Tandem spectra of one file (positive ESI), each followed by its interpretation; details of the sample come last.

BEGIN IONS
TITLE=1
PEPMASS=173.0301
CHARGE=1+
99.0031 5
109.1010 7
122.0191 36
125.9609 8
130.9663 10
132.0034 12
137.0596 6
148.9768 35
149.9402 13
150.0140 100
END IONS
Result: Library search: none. Formula: undetermined. tR 2.2 min.

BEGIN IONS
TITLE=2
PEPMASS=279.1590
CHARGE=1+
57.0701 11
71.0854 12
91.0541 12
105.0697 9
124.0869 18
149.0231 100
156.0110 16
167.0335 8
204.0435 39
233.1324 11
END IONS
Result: Ion C16H23O4+, likely [M+H]+ of C16H22O4; structure open. Class: Benzene and substituted derivatives. This scan alone may not settle the call. tR 2.2 min.
Chance of each structure for C16H22O4 [M+H]+: Octyl hydrogen phthalate, CCCCCCCCOC(=O)c1ccccc1C(=O)O: 0.19; MEHP, CCCCC(CC)COC(=O)c1ccccc1C(=O)O: 0.07; Diisobutyl phthalate, CC(C)COC(=O)c1ccccc1C(=O)OCC(C)C: 0.06; Dibutyl phthalate, CCCCOC(=O)c1ccccc1C(=O)OCCCC: 0.04; none of these: 0.64
Fragment ions: 57.0701 = C4H9+; 71.0854 = C5H11+; 91.0541 = C7H7+; 105.0697 = C8H9+; 149.0231 = C8H5O3+; 167.0335 = C8H7O4+

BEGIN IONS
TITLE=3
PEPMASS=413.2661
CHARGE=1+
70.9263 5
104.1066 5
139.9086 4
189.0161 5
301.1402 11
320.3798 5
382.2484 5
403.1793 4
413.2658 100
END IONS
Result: Tentatively Dioctyl Phthalate, CCCCCCCCOC(=O)c1ccccc1C(=O)OCCCCCCCC or a related isomer (C24H38O4, [M+Na]+). tR 2.2 min.

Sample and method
MS platform: Q Exactive
Method: C18 positive ESI Q Exactive Plus
Run type: blank
Data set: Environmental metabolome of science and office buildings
